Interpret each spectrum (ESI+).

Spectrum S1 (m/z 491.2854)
70.0649(259) (C4H8N+)|229.1541(1000) (C11H21N2O3+)|263.1388(104) (C14H19N2O3+)
Interpretation: [M+H]+ of C25H38N4O6; a weak lead is tyrosyl-l-valyl-l-prolyl-l-leucine, CC(C)CC(NC(=O)C1CCCN1C(=O)C(NC(=O)C(N)Cc1ccc(O)cc1)C(C)C)C(=O)O or something close to it. (p = 0.52). tR 2.9 min.
Chance of each structure for C25H38N4O6 [M+H]+: tyrosyl-l-valyl-l-prolyl-l-leucine, CC(C)CC(NC(=O)C1CCCN1C(=O)C(NC(=O)C(N)Cc1ccc(O)cc1)C(C)C)C(=O)O (33%); CCC(C)C(NC(=O)C1CCCN1C(=O)C(NC(=O)C(N)Cc1ccc(O)cc1)C(C)C)C(=O)O (in silico) (4%); something else (63%)

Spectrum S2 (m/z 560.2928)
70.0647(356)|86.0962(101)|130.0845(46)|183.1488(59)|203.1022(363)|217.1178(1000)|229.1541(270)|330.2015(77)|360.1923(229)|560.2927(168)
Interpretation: Fragments with one fitting formula: 86.0962 C5H12N+, 70.0647 C4H8N+. Formula: undetermined. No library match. tR 3.0 min.

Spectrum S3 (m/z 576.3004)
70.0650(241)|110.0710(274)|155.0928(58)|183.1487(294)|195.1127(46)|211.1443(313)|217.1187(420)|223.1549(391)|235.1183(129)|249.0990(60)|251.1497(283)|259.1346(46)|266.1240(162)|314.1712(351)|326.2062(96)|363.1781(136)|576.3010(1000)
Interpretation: Fragments with one fitting formula: 155.0928 C6H11N4O+, 110.0710 C5H8N3+, 70.0650 C4H8N+. Formula: undetermined. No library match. tR 3.0 min.

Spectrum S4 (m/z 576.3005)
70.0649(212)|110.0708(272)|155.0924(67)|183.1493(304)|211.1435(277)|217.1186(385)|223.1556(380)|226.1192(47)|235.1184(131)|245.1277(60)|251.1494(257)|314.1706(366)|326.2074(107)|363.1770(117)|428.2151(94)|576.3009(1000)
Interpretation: Fragments with one fitting formula: 155.0924 C6H11N4O+, 110.0708 C5H8N3+, 70.0649 C4H8N+. Formula: undetermined. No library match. tR 3.0 min.

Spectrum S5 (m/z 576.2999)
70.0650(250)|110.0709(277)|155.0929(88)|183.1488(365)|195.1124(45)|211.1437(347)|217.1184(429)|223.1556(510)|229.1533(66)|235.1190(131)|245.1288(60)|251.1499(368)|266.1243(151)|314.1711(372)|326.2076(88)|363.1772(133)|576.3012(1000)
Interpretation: Fragments with one fitting formula: 110.0709 C5H8N3+, 70.0650 C4H8N+. Formula: undetermined. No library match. tR 3.1 min.

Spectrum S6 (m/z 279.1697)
70.0648(54) (C4H8N+)|86.0963(282) (C5H12N+)|120.0806(1000) (C8H10N+)|166.0858(57) (C9H12NO2+)|237.1018(52)|279.1690(163) (C15H23N2O3+ precursor)
Interpretation: [M+H]+ of C15H22N2O3; a weak lead is H-Phe-Leu-OH, CC(C)CC(NC(=O)C(N)Cc1ccccc1)C(=O)O or something close to it. Likely class: Carboxylic acids and derivatives. (p = 0.54). tR 3.1 min.

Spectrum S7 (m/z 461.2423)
70.0648(233) (C4H8N+)|110.0710(155) (C5H8N3+)|205.1009(81)|229.1542(1000) (C11H21N2O3+)|251.1514(54)
Interpretation: Tentative composition C20H37N4O6S+. A better scan would help confirm this. (p = 0.73). tR 3.1 min.

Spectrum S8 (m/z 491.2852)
70.0650(265) (C4H8N+)|136.0752(237) (C8H10NO+)|229.1539(1000) (C11H21N2O3+)|263.1380(108) (C14H19N2O3+)
Interpretation: [M+H]+ of C25H38N4O6; a weak lead is tyrosyl-l-valyl-l-prolyl-l-leucine, CC(C)CC(NC(=O)C1CCCN1C(=O)C(NC(=O)C(N)Cc1ccc(O)cc1)C(C)C)C(=O)O or something close to it. (p = 0.52). tR 3.1 min.
Chance of each structure for C25H38N4O6 [M+H]+: tyrosyl-l-valyl-l-prolyl-l-leucine, CC(C)CC(NC(=O)C1CCCN1C(=O)C(NC(=O)C(N)Cc1ccc(O)cc1)C(C)C)C(=O)O (33%); CCC(C)C(NC(=O)C1CCCN1C(=O)C(NC(=O)C(N)Cc1ccc(O)cc1)C(C)C)C(=O)O (in silico) (4%); something else (63%)

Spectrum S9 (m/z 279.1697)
70.0650(92) (C4H8N+)|86.0962(366) (C5H12N+)|120.0803(1000) (C8H10N+)|231.0968(46)|257.1441(42)|279.1688(130) (C15H23N2O3+ precursor)
Interpretation: Likely H-Phe-Leu-OH, CC(C)CC(NC(=O)C(N)Cc1ccccc1)C(=O)O or a close isomer (C15H22N2O3, [M+H]+). Likely class: Carboxylic acids and derivatives. (p = 0.81). tR 3.2 min.
Chance of each structure for C15H22N2O3 [M+H]+: H-Leu-Phe-OH, CC(C)CC(N)C(=O)NC(Cc1ccccc1)C(=O)O (28%); H-Phe-Leu-OH, CC(C)CC(NC(=O)C(N)Cc1ccccc1)C(=O)O (13%); Phenylalanylisoleucine, CCC(C)C(NC(=O)C(N)Cc1ccccc1)C(=O)O (8%); H-Ile-Phe, CCC(C)C(N)C(=O)NC(Cc1ccccc1)C(=O)O (6%); something else (45%)

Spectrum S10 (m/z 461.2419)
70.0651(251) (C4H8N+)|110.0707(180) (C5H8N3+)|205.1000(75)|229.1544(1000) (C11H21N2O3+)|251.1464(48) (C15H23OS+)
Interpretation: Tentative composition C20H37N4O6S+. Likely class: Carboxylic acids and derivatives. (p = 0.75). tR 3.2 min.
Chance of each structure for C20H36N4O6S [M+H]+: CCC(C)C(NC(=O)C1CCCN1C(=O)C(CCSC)NC(=O)C(N)C(C)O)C(=O)O (in silico) (10%); CSCCC(NC(=O)C(N)C(C)O)C(=O)N1CCCC1C(=O)NC(CC(C)C)C(=O)O (in silico) (3%); CSCCC(NC(=O)C(N)CCO)C(=O)N1CCCC1C(=O)NC(CC(C)C)C(=O)O (in silico) (3%); something else (84%)

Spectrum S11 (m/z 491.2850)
70.0648(280) (C4H8N+)|136.0751(246) (C8H10NO+)|229.1541(1000) (C11H21N2O3+)|235.1438(50) (C13H19N2O2+)|263.1384(99) (C14H19N2O3+)|491.2839(44) (C25H39N4O6+ precursor)
Interpretation: [M+H]+ of C25H38N4O6; a weak lead is tyrosyl-l-valyl-l-prolyl-l-leucine, CC(C)CC(NC(=O)C1CCCN1C(=O)C(NC(=O)C(N)Cc1ccc(O)cc1)C(C)C)C(=O)O or something close to it. (p = 0.52). tR 3.2 min.
Chance of each structure for C25H38N4O6 [M+H]+: tyrosyl-l-valyl-l-prolyl-l-leucine, CC(C)CC(NC(=O)C1CCCN1C(=O)C(NC(=O)C(N)Cc1ccc(O)cc1)C(C)C)C(=O)O (33%); CCC(C)C(NC(=O)C1CCCN1C(=O)C(NC(=O)C(N)Cc1ccc(O)cc1)C(C)C)C(=O)O (in silico) (4%); something else (63%)

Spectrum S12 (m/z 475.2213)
70.0648(195) (C4H8N+)|110.0709(46) (C5H8N3+)|171.0761(120) (C7H11N2O3+)|229.1542(1000) (C11H21N2O3+)|265.1169(44) (C13H17N2O4+)
Interpretation: C20H35N4O7S+; most likely C20H34N4O7S as [M+H]+. No structure assigned. A better scan would help confirm this. (p = 0.93). tR 3.3 min.
Chance of each structure for C20H34N4O7S [M+H]+: CCC(C)C(NC(=O)C1CCCN1C(=O)C(CCSC)NC(=O)C(N)CC(=O)O)C(=O)O (in silico) (7%); CSCCC(NC(=O)C(N)CC(=O)O)C(=O)N1CCCC1C(=O)NC(CC(C)C)C(=O)O (in silico) (3%); something else (90%)

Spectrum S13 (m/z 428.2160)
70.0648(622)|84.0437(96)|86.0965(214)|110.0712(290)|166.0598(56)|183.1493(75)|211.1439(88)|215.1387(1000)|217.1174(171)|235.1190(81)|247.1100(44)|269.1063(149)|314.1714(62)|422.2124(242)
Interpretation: Fragments with one fitting formula: 110.0712 C5H8N3+, 86.0965 C5H12N+, 84.0437 C4H6NO+, 70.0648 C4H8N+. Formula: undetermined. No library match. tR 3.3 min.

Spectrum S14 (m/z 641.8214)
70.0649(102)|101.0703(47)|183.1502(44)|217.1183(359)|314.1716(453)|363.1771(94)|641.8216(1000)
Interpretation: Fragments with one fitting formula: 101.0703 C4H9N2O+, 70.0649 C4H8N+. Formula: undetermined. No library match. tR 3.3 min.

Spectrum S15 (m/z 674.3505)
70.0648(139) (C4H8N+)|147.0756(202) (C5H11N2O3+)|233.1275(180) (C13H17N2O2+)|244.1283(1000) (C10H18N3O4+)|261.1231(59) (C14H17N2O3+)|291.1448(128) (C14H19N4O3+)|504.2443(167) (C24H34N5O7+)|674.3488(418) (C32H48N7O9+ precursor)
Interpretation: [M+H]+ of C32H47N7O9; a weak lead is CC(N)C(=O)NC(C(=O)N1CCCC1C(=O)NC(Cc1ccc(O)cc1)C(=O)N1CCCC1C(=O)NC(CCC(N)=O)C(=O)O)C(C)C or something close to it. (p = 0.50). tR 3.3 min.
Chance of each structure for C32H47N7O9 [M+H]+: CC(N)C(=O)NC(C(=O)N1CCCC1C(=O)NC(Cc1ccc(O)cc1)C(=O)N1CCCC1C(=O)NC(CCC(N)=O)C(=O)O)C(C)C (50%); something else (50%)

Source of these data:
Instrument: impact II
Time: 24 h
Dose: 30 uM
Extract: C18 solid-phase extraction
Run type: medium control
Medium: LB
Data set: Burkholderia trimethoprim SCFM2vsLB
MassIVE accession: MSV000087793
